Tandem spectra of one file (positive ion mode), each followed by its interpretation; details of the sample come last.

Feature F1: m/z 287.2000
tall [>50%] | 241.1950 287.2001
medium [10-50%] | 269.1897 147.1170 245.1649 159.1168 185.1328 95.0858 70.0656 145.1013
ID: Neutral losses: H2O to 269.1897, CH2O2 to 241.1950. Low-mass fragments fit 159.1168 C12H15+, 147.1170 C11H15+, 95.0858 C7H11+. RT 3.4 min.

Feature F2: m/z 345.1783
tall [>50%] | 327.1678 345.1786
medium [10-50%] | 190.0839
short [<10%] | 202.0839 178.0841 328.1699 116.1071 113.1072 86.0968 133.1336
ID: Candidate ion formulas, none certain: C17H26N2NaO4+ (score 0.29, explains 92%). Neutral losses: H2O to 327.1678. Low-mass fragments fit 116.1071 C6H14NO+. RT 3.4 min.

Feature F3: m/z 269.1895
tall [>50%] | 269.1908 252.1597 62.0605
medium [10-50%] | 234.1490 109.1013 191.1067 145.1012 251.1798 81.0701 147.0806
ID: Neutral losses: H2O to 251.1798. Low-mass fragments fit 145.1012 C11H13+, 109.1013 C8H13+, 62.0605 C2H8NO+. RT 3.4 min.

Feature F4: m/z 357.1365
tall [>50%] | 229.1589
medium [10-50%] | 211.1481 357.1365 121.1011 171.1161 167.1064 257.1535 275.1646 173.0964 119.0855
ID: Likely formula C17H24O6S ([M+H]+, ion C17H25O6S+). Confidence 0.71. RT 3.4 min.

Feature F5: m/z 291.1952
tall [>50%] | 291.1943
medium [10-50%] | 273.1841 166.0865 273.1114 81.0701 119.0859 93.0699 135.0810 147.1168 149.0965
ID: Neutral losses: H2O to 273.1841. Low-mass fragments fit 119.0859 C9H11+, 93.0699 C7H9+, 81.0701 C6H9+. RT 3.4 min.

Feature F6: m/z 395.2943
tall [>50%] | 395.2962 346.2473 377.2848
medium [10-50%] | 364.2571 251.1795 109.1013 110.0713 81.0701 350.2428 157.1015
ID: Best ion formula, uncertain: C27H39O2+. Confidence 0.84. RT 3.4 min.
Structure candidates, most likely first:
- 34% Calcipotriol, C=C1C(=CC=C2CCCC3(C)C2CCC3C(C)C=CC(O)C2CC2)CC(O)CC1O as [M+H-H2O]+
- 7% C=C1C(=CC=C2CCCC3(C)C2CCC3C(C)C=CCC(C)(O)CO)CC(O)CC1O as [M+H-2H2O]+
- 3% C=C1C(=CC=C2CCCC3(C)C(C(C)CC=CC(C)(C)O)=CCC23)CC(O)CC1O as [M+H-H2O]+
- 56% none of these

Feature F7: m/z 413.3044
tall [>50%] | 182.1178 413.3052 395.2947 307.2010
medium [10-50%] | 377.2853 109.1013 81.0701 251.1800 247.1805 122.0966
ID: Likely formula C27H44O5 ([M+H-2H2O]+, ion C27H41O3+). Class: Steroids and steroid derivatives. Confidence 0.74. RT 3.4 min.

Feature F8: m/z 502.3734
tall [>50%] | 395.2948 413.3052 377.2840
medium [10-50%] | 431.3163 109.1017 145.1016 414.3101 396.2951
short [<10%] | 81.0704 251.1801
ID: Likely formula C27H48O7 ([M+NH4]+, ion C27H52NO7+). RT 3.4 min.

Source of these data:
Source: Rattus norvegicus
Mass spectrometer: Q Exactive
Study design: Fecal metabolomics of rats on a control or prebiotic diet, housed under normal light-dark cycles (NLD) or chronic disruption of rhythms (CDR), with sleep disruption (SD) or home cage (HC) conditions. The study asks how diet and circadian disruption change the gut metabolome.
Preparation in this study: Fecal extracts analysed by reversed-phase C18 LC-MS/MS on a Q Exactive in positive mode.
Run details: material: feces; setting: normal light-dark cycle; treatment: prebiotic diet
Study: ONR Primary - Rat - fecal
Accession: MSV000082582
